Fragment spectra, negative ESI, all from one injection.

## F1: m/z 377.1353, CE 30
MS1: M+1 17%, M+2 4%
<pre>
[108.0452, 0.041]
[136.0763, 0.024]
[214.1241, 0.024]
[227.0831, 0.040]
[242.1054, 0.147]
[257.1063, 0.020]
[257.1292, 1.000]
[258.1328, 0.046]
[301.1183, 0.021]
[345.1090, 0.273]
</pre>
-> Best ion formula, uncertain: C18H21N2O7-. Elutes at 6.3 min.
Peak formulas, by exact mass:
108.0452 C6H6NO-
227.0831 C13H11N2O2-
242.1054 C14H14N2O2-•
257.1292 C15H17N2O2-
345.1090 C17H17N2O6-

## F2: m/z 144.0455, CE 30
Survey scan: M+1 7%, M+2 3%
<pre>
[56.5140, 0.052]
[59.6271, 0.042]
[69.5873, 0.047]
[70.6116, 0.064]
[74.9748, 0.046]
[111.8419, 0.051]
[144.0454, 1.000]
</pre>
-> Best ion formula, uncertain: C9H6NO-. A better scan would help confirm this. Elutes at 7.9 min.

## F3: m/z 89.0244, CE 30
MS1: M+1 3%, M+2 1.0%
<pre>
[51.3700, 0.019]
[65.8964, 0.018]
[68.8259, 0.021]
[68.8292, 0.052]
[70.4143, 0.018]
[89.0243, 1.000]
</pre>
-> The ion is C3H5O3-. A better scan would help confirm this. Elutes at 7.6 min.

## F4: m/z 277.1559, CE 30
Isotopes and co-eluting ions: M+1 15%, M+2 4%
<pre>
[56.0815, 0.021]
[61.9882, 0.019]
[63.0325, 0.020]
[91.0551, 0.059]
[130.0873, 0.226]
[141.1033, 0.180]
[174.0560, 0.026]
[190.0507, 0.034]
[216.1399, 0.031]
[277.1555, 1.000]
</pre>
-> Tentatively H-Phe-Leu-OH, CC(C)CC(NC(=O)C(N)Cc1ccccc1)C(=O)O or a related isomer (C15H22N2O3, [M-H]-). Class: Carboxylic acids and derivatives. Elutes at 6.2 min.
Chance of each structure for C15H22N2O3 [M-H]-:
9% H-Phe-Leu-OH, CC(C)CC(NC(=O)C(N)Cc1ccccc1)C(=O)O
9% Phenylalanylisoleucine, CCC(C)C(NC(=O)C(N)Cc1ccccc1)C(=O)O
82% none of these
Peak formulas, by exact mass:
91.0551 C7H7-
130.0873 C6H12NO2-
141.1033 C7H13N2O-
174.0560 C10H8NO2-
190.0507 C10H8NO3-
216.1399 C14H18NO-
277.1555 C15H21N2O3- (precursor)

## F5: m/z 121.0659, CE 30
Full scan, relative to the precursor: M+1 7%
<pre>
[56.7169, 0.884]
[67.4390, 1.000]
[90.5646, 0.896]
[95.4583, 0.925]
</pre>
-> The ion is C8H9O-. A better scan would help confirm this. Much of the strong signal is not assigned to this ion. Elutes at 7.1 min.

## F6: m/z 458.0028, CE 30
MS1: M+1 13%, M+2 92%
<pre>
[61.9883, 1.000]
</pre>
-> Unassigned. Elutes at 6.2 min.

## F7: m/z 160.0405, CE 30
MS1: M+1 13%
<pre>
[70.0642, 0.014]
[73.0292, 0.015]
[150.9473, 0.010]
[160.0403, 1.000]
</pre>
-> The ion is C9H6NO2-. Elutes at 6.1 min.

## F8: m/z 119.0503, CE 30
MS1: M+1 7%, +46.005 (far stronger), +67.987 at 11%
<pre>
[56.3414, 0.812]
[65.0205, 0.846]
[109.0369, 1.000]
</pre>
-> Best ion formula, uncertain: C8H7O-. A better scan would help confirm this. Much of the strong signal is not assigned to this ion. Elutes at 7.1 min.

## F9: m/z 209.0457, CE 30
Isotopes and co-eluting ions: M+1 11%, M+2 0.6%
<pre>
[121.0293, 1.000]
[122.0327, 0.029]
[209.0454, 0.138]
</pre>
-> Tentatively 4-[(2-hydroxyethoxy)carbonyl]benzoic acid, O=C(O)c1ccc(C(=O)OCCO)cc1 or a related isomer (C10H10O5, [M-H]-). Class: Benzene and substituted derivatives. Elutes at 6.7 min.
Chance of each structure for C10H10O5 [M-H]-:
46% 4-[(2-hydroxyethoxy)carbonyl]benzoic acid, O=C(O)c1ccc(C(=O)OCCO)cc1
54% none of these
Peak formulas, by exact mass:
121.0293 C7H5O2-
209.0454 C10H9O5- (precursor)

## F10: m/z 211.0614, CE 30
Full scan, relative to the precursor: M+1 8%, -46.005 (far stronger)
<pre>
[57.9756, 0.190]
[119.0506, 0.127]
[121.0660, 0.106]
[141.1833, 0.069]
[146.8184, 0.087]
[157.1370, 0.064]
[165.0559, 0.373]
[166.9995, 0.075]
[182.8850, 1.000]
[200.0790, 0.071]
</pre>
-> The ion is C10H11O5-. A better scan would help confirm this. Much of the strong signal is not assigned to this ion. Elutes at 7.0 min.

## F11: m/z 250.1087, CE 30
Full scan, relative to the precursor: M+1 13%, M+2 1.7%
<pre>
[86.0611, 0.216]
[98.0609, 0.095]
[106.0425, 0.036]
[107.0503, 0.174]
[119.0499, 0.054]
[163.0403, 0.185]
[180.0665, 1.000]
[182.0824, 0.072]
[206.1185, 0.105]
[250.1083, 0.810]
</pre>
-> Tentatively Tyr-C4:0, CCCC(=O)NC(Cc1ccc(O)cc1)C(=O)O (C13H17NO4, [M-H]-). Class: Carboxylic acids and derivatives. Elutes at 6.7 min.
Chance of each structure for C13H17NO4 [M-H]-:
69% Tyr-C4:0, CCCC(=O)NC(Cc1ccc(O)cc1)C(=O)O
8% CC(C)C(=O)NC(Cc1ccc(O)cc1)C(=O)O
23% none of these
Peak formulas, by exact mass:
86.0611 C4H8NO-
98.0609 C5H8NO-
107.0503 C7H7O-
119.0499 C8H7O-
163.0403 C9H7O3-
180.0665 C9H10NO3-
182.0824 C9H12NO3-
206.1185 C12H16NO2-
250.1083 C13H16NO4- (precursor)

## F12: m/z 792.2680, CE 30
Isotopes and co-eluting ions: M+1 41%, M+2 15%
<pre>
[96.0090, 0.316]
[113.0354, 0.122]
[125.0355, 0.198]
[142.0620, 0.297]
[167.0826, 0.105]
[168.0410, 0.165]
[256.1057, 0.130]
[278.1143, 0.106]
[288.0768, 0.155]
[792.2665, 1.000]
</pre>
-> Unassigned. Elutes at 7.0 min.

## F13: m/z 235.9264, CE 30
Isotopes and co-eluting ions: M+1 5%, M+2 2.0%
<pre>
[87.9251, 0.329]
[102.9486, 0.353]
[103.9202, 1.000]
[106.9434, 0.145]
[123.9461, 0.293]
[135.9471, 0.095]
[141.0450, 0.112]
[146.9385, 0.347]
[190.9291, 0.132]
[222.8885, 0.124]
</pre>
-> Reads as inorganic or metal-containing ion. Elutes at 7.7 min.

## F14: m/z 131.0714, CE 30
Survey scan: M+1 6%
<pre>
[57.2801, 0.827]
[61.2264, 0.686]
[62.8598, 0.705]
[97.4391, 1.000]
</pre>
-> The ion is C6H11O3-. A better scan would help confirm this. Much of the strong signal is not assigned to this ion. Elutes at 6.2 min.

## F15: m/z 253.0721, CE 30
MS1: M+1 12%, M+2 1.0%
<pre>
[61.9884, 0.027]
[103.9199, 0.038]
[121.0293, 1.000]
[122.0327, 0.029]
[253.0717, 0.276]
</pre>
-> Best ion formula, uncertain: C12H13O6-. Elutes at 7.2 min.
Chance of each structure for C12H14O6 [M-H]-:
18% 4-[2-(2-hydroxyethoxy)ethoxycarbonyl]benzoic acid, O=C(O)c1ccc(C(=O)OCCOCCO)cc1
3% 4-(2,4-dihydroxybutoxycarbonyl)benzoic acid, O=C(O)c1ccc(C(=O)OCC(O)CCO)cc1
79% none of these
Peak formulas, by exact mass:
121.0293 C7H5O2-
253.0717 C12H13O6- (precursor)

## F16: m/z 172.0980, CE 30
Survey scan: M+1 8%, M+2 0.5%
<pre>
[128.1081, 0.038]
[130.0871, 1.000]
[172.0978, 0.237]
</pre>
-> Tentatively N-acetyl-l-leucine, CC(=O)NC(CC(C)C)C(=O)O or a related isomer (C8H15NO3, [M-H]-). Class: Carboxylic acids and derivatives. Elutes at 6.5 min.
Chance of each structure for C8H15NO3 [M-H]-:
52% N-acetyl-l-leucine, CC(=O)NC(CC(C)C)C(=O)O
19% N-Acetyl-allo-isoleucine, CCC(C)C(NC(C)=O)C(=O)O
29% none of these
Peak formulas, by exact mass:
130.0871 C6H12NO2-
172.0978 C8H14NO3- (precursor)

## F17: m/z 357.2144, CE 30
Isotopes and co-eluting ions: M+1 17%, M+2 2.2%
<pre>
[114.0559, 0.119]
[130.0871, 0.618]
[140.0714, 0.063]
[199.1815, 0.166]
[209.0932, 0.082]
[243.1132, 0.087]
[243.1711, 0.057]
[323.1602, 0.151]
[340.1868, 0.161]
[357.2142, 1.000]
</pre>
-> Likely formula C16H30N4O5 ([M-H]-, ion C16H29N4O5-). Elutes at 6.2 min.
Chance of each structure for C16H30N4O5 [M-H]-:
6% Asn-Ile-Ile, CCC(C)C(NC(=O)C(NC(=O)C(N)CC(N)=O)C(C)CC)C(=O)O
6% Asn-Leu-Leu, CC(C)CC(NC(=O)C(CC(C)C)NC(=O)C(N)CC(N)=O)C(=O)O
5% Asn-Ile-Leu, CCC(C)C(NC(=O)C(N)CC(N)=O)C(=O)NC(CC(C)C)C(=O)O
83% none of these
Peak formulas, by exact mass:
114.0559 C5H8NO2-
130.0871 C6H12NO2-
140.0714 C7H10NO2-
199.1815 C11H23N2O-
209.0932 C10H13N2O3-
243.1132 C14H15N2O2-
243.1711 C12H23N2O3-
340.1868 C16H26N3O5-
357.2142 C16H29N4O5- (precursor)

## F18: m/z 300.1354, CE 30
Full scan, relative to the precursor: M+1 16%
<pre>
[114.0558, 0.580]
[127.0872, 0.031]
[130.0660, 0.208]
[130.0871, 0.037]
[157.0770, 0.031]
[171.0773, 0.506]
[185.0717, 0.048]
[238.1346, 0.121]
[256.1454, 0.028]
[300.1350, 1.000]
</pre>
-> [M-H]- of C16H19N3O3; probably trp-pro, NC(Cc1c[nH]c2ccccc12)C(=O)N1CCCC1C(=O)O or a near isomer. Class: Carboxylic acids and derivatives. Elutes at 6.3 min.
Chance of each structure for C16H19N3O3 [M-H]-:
87% trp-pro, NC(Cc1c[nH]c2ccccc12)C(=O)N1CCCC1C(=O)O
13% none of these
Peak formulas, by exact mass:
114.0558 C5H8NO2-
127.0872 C6H11N2O-
130.0660 C9H8N-
130.0871 C6H12NO2-
157.0770 C10H9N2-
171.0773 C7H11N2O3-
185.0717 C11H9N2O-
238.1346 C15H16N3-
256.1454 C15H18N3O-
300.1350 C16H18N3O3- (precursor)

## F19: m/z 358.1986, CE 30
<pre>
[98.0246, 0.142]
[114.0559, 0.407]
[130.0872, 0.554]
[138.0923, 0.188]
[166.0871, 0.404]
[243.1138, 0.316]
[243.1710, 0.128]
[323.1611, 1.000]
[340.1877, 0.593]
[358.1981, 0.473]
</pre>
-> Tentatively Asp-Ile-Leu, CCC(C)C(NC(=O)C(N)CC(=O)O)C(=O)NC(CC(C)C)C(=O)O or a related isomer (C16H29N3O6, [M-H]-). Class: Polypeptides. The spectrum may be mixed. Elutes at 6.5 min.
Chance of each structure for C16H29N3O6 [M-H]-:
8% Asp-Ile-Leu, CCC(C)C(NC(=O)C(N)CC(=O)O)C(=O)NC(CC(C)C)C(=O)O
6% Asp-Ile-Ile, CCC(C)C(NC(=O)C(NC(=O)C(N)CC(=O)O)C(C)CC)C(=O)O
6% Asp-Leu-Ile, CCC(C)C(NC(=O)C(CC(C)C)NC(=O)C(N)CC(=O)O)C(=O)O
80% none of these
Peak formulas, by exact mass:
98.0246 C4H4NO2-
114.0559 C5H8NO2-
130.0872 C6H12NO2-
138.0923 C8H12NO-
166.0871 C9H12NO2-
243.1138 C14H15N2O2-
243.1710 C12H23N2O3-
323.1611 C16H23N2O5-
340.1877 C16H26N3O5-
358.1981 C16H28N3O6- (precursor)

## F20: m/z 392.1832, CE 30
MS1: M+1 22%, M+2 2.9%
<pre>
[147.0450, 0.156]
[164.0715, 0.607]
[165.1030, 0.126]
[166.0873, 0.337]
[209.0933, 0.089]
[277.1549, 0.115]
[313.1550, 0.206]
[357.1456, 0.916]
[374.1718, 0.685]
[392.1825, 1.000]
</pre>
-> Tentatively Asp-Leu-Phe, CC(C)CC(NC(=O)C(N)CC(=O)O)C(=O)NC(Cc1ccccc1)C(=O)O or a related isomer (C19H27N3O6, [M-H]-). Elutes at 7.3 min.
Chance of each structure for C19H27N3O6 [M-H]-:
20% Asp-Ile-Phe, CCC(C)C(NC(=O)C(N)CC(=O)O)C(=O)NC(Cc1ccccc1)C(=O)O
13% Asp-Leu-Phe, CC(C)CC(NC(=O)C(N)CC(=O)O)C(=O)NC(Cc1ccccc1)C(=O)O
67% none of these
Peak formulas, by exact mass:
147.0450 C9H7O2-
164.0715 C9H10NO2-
165.1030 C9H13N2O-
166.0873 C9H12NO2-
209.0933 C10H13N2O3-
277.1549 C15H21N2O3-
313.1550 C18H21N2O3-
357.1456 C19H21N2O5-
374.1718 C19H24N3O5-
392.1825 C19H26N3O6- (precursor)

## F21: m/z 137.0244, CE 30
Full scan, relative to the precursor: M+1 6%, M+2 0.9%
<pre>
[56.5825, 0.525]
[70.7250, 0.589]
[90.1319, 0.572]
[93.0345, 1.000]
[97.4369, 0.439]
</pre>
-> Best ion formula, uncertain: C7H5O3-. May be an in-source fragment. Much of the strong signal is not assigned to this ion. Elutes at 7.8 min.

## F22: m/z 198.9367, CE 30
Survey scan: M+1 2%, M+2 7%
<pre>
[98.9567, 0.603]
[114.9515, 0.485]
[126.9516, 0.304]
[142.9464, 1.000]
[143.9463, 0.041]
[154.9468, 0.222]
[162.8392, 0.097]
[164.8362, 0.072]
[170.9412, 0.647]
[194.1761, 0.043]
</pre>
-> Reads as inorganic or metal-containing ion. Elutes at 7.4 min.

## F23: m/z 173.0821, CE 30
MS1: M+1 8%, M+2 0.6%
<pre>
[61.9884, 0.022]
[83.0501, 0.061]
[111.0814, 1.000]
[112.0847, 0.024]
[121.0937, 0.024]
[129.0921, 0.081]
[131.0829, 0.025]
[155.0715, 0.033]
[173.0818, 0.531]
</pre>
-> [M-H]- of C8H14O4, probably Suberic acid, O=C(O)CCCCCCC(=O)O. Elutes at 6.8 min.
Chance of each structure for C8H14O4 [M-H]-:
81% Suberic acid, O=C(O)CCCCCCC(=O)O
19% none of these
Peak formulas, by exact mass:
83.0501 C5H7O-
111.0814 C7H11O-
129.0921 C7H13O2-
173.0818 C8H13O4- (precursor)

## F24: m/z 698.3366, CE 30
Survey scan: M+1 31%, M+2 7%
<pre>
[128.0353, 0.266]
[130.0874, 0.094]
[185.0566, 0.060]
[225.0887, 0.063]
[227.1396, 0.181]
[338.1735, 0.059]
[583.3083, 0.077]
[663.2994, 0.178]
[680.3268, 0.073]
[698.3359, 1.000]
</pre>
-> Losses from the precursor: H2O + NH3 to 663.2994. Elutes at 6.5 min.

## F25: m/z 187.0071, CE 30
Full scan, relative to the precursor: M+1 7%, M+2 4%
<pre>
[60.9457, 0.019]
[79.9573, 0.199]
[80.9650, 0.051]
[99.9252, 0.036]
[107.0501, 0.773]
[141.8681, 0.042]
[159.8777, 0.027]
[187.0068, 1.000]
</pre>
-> [M-H]- of C7H8O4S, probably p-Cresol sulfate, Cc1ccc(OS(=O)(=O)O)cc1. Class: Organic sulfuric acids and derivatives. Elutes at 6.2 min.
Chance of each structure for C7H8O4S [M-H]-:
73% p-Cresol sulfate, Cc1ccc(OS(=O)(=O)O)cc1
5% o-cresol sulfate, Cc1ccccc1OS(=O)(=O)O
22% none of these
Peak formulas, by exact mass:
80.9650 HO3S-
107.0501 C7H7O- (piece *Oc1ccc(C)cc1)
187.0068 C7H7O4S- (precursor)

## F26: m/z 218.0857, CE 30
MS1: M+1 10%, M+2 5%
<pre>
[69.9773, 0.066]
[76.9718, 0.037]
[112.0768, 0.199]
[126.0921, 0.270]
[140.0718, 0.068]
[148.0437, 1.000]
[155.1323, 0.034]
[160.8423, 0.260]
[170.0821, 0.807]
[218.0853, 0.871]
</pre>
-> Tentatively Met-C4:0, CCCC(=O)NC(CCSC)C(=O)O (C9H17NO3S, [M-H]-). Elutes at 7.2 min.
Chance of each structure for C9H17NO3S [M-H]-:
68% Met-C4:0, CCCC(=O)NC(CCSC)C(=O)O
32% none of these
Peak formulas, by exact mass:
112.0768 C6H10NO-
126.0921 C7H12NO-
140.0718 C7H10NO2-
148.0437 C5H10NO2S-
170.0821 C8H12NO3-
218.0853 C9H16NO3S- (precursor)

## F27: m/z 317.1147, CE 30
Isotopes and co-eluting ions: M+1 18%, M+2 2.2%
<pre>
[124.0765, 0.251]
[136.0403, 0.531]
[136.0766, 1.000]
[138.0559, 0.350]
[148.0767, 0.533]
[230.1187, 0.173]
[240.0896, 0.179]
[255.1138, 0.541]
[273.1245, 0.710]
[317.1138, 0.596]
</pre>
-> Tentatively C=CC1=C(C)C(O)(C=C2NC(=O)C(CCC(=O)O)=C2C)NC1=O or a related isomer (C16H18N2O5, [M-H]-). Elutes at 7.5 min.
Chance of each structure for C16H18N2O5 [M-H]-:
16% C=CC1=C(C)C(=O)NC1(O)C=C1NC(=O)C(CCC(=O)O)=C1C
11% C=CC1=C(C)C(O)(C=C2NC(=O)C(CCC(=O)O)=C2C)NC1=O
5% C=CC1=C(C)C(=CC2(O)NC(=O)C(CCC(=O)O)=C2C)NC1=O
68% none of these
Peak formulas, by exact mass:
124.0765 C7H10NO-
136.0403 C7H6NO2-
136.0766 C8H10NO-
138.0559 C7H8NO2-
148.0767 C9H10NO-
230.1187 C14H16NO2-
240.0896 C14H12N2O2-•
255.1138 C15H15N2O2-
273.1245 C15H17N2O3-
317.1138 C16H17N2O5- (precursor)

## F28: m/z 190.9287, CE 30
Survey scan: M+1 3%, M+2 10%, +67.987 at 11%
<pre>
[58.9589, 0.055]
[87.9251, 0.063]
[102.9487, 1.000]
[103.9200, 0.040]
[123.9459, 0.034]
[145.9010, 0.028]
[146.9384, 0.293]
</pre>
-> Reads as inorganic or metal-containing ion. Elutes at 7.9 min.

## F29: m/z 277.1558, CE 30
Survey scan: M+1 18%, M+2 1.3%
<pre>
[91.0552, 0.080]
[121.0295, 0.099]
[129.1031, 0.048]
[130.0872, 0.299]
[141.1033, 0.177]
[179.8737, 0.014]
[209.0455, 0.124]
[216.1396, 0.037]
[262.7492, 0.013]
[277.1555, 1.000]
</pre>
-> Tentatively H-Phe-Leu-OH, CC(C)CC(NC(=O)C(N)Cc1ccccc1)C(=O)O or a related isomer (C15H22N2O3, [M-H]-). Class: Carboxylic acids and derivatives. Elutes at 6.7 min.
Chance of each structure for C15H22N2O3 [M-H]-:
13% H-Phe-Leu-OH, CC(C)CC(NC(=O)C(N)Cc1ccccc1)C(=O)O
12% Phenylalanylisoleucine, CCC(C)C(NC(=O)C(N)Cc1ccccc1)C(=O)O
75% none of these
Peak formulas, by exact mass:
91.0552 C7H7-
121.0295 C7H5O2-
129.1031 C6H13N2O-
130.0872 C6H12NO2-
141.1033 C7H13N2O-
216.1396 C14H18NO-
277.1555 C15H21N2O3- (precursor)

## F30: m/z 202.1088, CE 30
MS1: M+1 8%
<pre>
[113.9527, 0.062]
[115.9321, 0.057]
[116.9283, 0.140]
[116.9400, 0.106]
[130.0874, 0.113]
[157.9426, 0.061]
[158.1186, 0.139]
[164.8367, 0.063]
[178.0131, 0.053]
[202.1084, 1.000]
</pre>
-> The ion is C9H16NO4-. A better scan would help confirm this. Elutes at 6.8 min.

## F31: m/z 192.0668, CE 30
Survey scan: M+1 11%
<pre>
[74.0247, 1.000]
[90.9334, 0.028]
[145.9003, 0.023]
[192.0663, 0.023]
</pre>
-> Best ion formula, uncertain: C10H10NO3-. Elutes at 6.1 min.
Chance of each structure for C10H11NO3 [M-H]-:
14% Phenylacetylglycine, O=C(O)CNC(=O)Cc1ccccc1
86% none of these
Peak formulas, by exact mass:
74.0247 C2H4NO2-
192.0663 C10H10NO3- (precursor)

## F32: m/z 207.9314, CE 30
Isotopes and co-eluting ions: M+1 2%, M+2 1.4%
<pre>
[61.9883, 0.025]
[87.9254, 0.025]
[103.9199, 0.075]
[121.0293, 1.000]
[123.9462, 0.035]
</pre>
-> Reads as inorganic or metal-containing ion. Elutes at 6.6 min.

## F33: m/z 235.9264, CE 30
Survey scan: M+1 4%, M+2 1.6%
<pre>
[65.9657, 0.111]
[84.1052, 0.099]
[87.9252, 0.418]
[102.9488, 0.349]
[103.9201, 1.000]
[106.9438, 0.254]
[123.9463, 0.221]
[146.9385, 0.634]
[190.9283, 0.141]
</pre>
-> Reads as inorganic or metal-containing ion. Elutes at 7.2 min.

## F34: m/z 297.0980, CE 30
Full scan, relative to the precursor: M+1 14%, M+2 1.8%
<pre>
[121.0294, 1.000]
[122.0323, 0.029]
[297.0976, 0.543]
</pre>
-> Best ion formula, uncertain: C14H17O7-. Elutes at 7.7 min.
Chance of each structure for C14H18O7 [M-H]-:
6% O=C(OCC1OC(CO)C(O)C(O)C1O)c1ccccc1
6% COC1OC(CO)C(O)C(O)C1OC(=O)c1ccccc1
5% COC1OC(CO)C(OC(=O)c2ccccc2)C(O)C1O
83% none of these
Peak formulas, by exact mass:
121.0294 C7H5O2-
297.0976 C14H17O7- (precursor)

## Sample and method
MS platform: Thermo Scientific Q Exactive Plus
MassIVE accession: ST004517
